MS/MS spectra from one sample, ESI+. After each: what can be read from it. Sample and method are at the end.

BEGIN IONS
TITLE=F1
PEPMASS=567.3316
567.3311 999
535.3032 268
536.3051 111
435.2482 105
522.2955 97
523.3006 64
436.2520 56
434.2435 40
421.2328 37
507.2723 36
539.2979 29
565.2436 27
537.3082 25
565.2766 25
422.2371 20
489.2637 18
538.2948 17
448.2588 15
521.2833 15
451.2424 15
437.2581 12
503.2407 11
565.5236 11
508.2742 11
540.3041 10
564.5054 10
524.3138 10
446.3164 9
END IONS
Neutral losses: C2H4 to 539.2979, CH4O to 535.3032. No confident formula. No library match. Retention 5.2 min.

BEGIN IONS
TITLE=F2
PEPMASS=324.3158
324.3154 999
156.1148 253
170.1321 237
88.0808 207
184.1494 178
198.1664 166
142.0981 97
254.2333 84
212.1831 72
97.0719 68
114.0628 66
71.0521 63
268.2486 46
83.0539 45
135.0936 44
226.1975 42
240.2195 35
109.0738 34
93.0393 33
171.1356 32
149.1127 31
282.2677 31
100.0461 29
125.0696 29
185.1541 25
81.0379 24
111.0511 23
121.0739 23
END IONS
Neutral losses: C3H6 to 282.2677. No confident formula. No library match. Retention 5.1 min.

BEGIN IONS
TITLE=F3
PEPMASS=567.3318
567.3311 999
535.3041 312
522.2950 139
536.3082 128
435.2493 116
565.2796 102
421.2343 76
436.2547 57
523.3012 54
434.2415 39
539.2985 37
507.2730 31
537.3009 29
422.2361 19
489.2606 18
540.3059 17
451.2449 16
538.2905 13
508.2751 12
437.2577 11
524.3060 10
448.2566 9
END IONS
Neutral losses: C2H4 to 539.2985, CH4O to 535.3041. No confident formula. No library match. Retention 5.3 min.

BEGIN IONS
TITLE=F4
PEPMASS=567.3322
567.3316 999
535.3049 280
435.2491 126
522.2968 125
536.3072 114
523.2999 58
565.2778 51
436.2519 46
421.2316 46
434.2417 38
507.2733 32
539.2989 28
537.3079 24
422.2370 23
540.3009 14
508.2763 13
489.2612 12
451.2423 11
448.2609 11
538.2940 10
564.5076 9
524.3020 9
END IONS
Neutral losses: C2H4 to 539.2989, CH4O to 535.3049. No confident formula. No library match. Retention 5.3 min.

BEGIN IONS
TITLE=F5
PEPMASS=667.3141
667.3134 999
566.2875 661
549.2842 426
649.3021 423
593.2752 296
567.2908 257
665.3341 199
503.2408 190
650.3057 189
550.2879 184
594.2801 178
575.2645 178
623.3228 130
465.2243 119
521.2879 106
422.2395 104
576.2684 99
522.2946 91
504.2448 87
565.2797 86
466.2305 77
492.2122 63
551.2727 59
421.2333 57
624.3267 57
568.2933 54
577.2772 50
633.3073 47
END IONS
Neutral losses: H2O to 649.3021, CO2 to 623.3228. Ion C38H43N4O7+, likely [M+H]+ of C38H42N4O7; structure open. Retention 5.6 min.

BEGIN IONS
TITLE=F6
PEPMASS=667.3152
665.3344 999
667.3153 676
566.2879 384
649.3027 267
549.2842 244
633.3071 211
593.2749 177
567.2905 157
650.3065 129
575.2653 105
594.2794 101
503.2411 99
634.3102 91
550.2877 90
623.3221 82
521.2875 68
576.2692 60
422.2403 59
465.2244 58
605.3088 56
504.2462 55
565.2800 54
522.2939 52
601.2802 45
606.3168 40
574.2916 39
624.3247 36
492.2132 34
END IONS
Neutral losses: H2O to 649.3027. Fragments: 649.3027 C38H41N4O6+, 623.3221 C37H43N4O5+, 593.2749 C35H37N4O5+, 576.2692 C32H38N3O7+, 575.2653 C35H35N4O4+, 565.2800 C34H37N4O4+. Ion C38H43N4O7+, likely [M+H]+ of C38H42N4O7; structure open. Retention 5.6 min.

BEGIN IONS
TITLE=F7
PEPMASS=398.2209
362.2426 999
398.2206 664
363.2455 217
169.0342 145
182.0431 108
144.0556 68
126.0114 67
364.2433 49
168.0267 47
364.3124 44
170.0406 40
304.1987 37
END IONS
Neutral losses: HCl to 362.2426. By mass alone: 144.0556 C8H6N3+. No confident formula. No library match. Retention 5.2 min.

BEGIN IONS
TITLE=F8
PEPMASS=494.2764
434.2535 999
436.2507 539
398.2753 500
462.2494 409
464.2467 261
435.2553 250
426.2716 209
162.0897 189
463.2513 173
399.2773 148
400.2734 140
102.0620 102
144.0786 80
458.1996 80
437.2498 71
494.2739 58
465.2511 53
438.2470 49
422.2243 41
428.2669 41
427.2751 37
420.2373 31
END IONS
Neutral losses: CH4O to 462.2494, C2H4O2 to 434.2535. No confident formula. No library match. Retention 5.3 min.

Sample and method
Organism or sample type: Moorena bouillonii
MS platform: impact HD
Latitude and longitude as deposited: 10.57 N, 72.63 E
Material: cyanobacterial biomass
Setting: Lakshadweep Islands
Extract: dichloromethane-methanol (2:1)
Shrimp association: shrimp
Title: Moorena bouillonii extracts
